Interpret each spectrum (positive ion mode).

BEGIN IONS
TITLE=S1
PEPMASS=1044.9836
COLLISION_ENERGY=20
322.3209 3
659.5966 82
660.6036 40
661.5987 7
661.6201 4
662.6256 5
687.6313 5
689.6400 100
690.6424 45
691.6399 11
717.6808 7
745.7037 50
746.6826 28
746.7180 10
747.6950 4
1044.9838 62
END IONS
Ion formula C67H130NO6+; adduct and structure open. Elutes at 12.6 min.
Fragment ions: 659.5966 C43H79O4+; 660.6036 C43H80O4+•; 687.6313 C45H83O4+; 745.7037 C49H93O4+; 746.6826 C48H90O5+•; 1044.9838 C67H130NO6+ precursor

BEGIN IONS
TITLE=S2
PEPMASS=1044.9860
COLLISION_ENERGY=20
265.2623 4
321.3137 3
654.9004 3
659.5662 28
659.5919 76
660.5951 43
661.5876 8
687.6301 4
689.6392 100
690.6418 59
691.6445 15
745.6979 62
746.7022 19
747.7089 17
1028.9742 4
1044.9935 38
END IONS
Ion formula C67H130NO6+; adduct and structure open. Elutes at 12.6 min.

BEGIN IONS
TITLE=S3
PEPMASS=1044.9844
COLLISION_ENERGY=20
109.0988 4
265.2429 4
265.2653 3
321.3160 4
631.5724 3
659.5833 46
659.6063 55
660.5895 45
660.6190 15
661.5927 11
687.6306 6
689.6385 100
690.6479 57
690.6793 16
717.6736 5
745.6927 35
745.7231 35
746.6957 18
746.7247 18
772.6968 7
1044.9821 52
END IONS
Ion formula C67H130NO6+; adduct and structure open. Elutes at 12.6 min.
Fragment ions: 321.3160 C22H41O+; 659.5833 C42H77NO4+•; 660.5895 C42H78NO4+; 687.6306 C45H83O4+; 690.6793 C45H88NO3+; 717.6736 C47H89O4+; 745.6927 C48H91NO4+•; 1044.9821 C67H130NO6+ precursor

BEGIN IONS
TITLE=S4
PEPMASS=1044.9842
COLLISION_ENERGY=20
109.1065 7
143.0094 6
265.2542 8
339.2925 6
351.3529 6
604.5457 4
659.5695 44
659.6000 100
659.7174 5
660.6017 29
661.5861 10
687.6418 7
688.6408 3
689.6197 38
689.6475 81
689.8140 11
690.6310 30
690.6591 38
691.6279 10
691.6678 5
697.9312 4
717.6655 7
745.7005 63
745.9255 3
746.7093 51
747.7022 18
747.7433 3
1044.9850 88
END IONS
Ion formula C67H130NO6+; adduct and structure open. This scan alone may not settle the call. Elutes at 12.6 min.

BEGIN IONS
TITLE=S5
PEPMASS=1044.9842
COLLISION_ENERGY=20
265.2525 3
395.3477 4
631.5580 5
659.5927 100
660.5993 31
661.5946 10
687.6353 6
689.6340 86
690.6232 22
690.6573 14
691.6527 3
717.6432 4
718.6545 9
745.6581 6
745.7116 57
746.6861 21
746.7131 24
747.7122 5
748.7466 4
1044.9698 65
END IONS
Ion formula C67H130NO6+; adduct and structure open. This scan alone may not settle the call. Elutes at 12.6 min.

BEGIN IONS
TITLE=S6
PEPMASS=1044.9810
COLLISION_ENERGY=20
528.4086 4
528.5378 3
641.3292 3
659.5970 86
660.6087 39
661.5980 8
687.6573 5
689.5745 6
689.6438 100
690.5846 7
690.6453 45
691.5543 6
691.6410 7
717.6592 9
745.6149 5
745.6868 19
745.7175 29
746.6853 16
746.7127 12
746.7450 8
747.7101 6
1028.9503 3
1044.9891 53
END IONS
Best ion formula, uncertain: C67H130NO6+. Elutes at 12.6 min.
Fragment ions: 659.5970 C43H79O4+; 660.6087 C43H80O4+•; 689.6438 C45H85O4+; 1044.9891 C67H130NO6+ precursor

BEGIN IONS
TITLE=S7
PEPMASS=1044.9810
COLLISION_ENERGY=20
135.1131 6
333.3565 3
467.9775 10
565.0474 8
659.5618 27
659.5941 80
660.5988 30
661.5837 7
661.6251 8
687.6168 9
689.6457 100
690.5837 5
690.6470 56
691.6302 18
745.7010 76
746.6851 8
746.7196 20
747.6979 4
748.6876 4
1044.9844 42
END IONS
Ion formula C67H130NO6+; adduct and structure open. This scan alone may not settle the call. Elutes at 12.6 min.

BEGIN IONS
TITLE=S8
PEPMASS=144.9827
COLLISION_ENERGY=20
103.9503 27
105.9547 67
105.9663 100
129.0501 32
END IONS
Best ion formula, uncertain: C5H2N2NaS+. Much of the strong signal is not assigned to this ion. Elutes at 13.0 min.

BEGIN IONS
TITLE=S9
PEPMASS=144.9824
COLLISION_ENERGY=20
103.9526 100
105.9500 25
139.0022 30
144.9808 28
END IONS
Best ion formula, uncertain: C5H2N2NaS+. Much of the strong signal is not assigned to this ion. Elutes at 13.1 min.

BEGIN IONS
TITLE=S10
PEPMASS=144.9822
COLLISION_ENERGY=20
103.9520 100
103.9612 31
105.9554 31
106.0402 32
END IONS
Best ion formula, uncertain: C5H2N2NaS+. This scan alone may not settle the call. Much of the strong signal is not assigned to this ion. Elutes at 13.1 min.

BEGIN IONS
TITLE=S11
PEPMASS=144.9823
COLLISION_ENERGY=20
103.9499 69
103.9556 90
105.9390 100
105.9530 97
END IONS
Best ion formula, uncertain: C5H2N2NaS+. This scan alone may not settle the call. Much of the strong signal is not assigned to this ion. Elutes at 13.1 min.

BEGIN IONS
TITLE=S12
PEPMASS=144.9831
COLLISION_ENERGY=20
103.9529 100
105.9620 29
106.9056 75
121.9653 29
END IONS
Best ion formula, uncertain: C5H2N2NaS+. This scan alone may not settle the call. Much of the strong signal is not assigned to this ion. Elutes at 13.1 min.

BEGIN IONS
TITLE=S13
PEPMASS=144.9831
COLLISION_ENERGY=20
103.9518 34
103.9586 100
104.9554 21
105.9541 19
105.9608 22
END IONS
Reads as inorganic or metal-containing ion. Elutes at 13.1 min.

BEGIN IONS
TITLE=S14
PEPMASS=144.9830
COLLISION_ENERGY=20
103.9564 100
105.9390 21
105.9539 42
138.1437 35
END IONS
Best ion formula, uncertain: C5H2N2NaS+. This scan alone may not settle the call. Much of the strong signal is not assigned to this ion. Elutes at 13.1 min.

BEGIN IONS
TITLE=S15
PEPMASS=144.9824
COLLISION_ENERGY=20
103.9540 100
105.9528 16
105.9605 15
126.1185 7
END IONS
Best ion formula, uncertain: C5H2N2NaS+. This scan alone may not settle the call. Much of the strong signal is not assigned to this ion. Elutes at 13.2 min.

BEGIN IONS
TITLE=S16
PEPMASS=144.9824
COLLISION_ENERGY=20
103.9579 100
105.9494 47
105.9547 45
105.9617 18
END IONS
Reads as inorganic or metal-containing ion. Elutes at 13.2 min.

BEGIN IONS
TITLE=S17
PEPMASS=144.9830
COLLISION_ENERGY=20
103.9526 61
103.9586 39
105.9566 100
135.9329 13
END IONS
Best ion formula, uncertain: C5H2N2NaS+. This scan alone may not settle the call. Much of the strong signal is not assigned to this ion. Elutes at 13.2 min.

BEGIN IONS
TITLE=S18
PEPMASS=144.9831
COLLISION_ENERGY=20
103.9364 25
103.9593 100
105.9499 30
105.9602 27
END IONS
Best ion formula, uncertain: C5H2N2NaS+. This scan alone may not settle the call. Much of the strong signal is not assigned to this ion. Elutes at 13.2 min.

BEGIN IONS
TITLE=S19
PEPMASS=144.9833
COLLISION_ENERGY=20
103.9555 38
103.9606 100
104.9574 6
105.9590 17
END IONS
Best ion formula, uncertain: C5H2N2NaS+. This scan alone may not settle the call. Much of the strong signal is not assigned to this ion. Elutes at 13.2 min.

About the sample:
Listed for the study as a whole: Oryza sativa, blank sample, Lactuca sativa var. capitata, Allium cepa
Acquired on: Waters Xevo G2 Q-Tof
Sample: organism: Brassica napus; tissue: seed
Title: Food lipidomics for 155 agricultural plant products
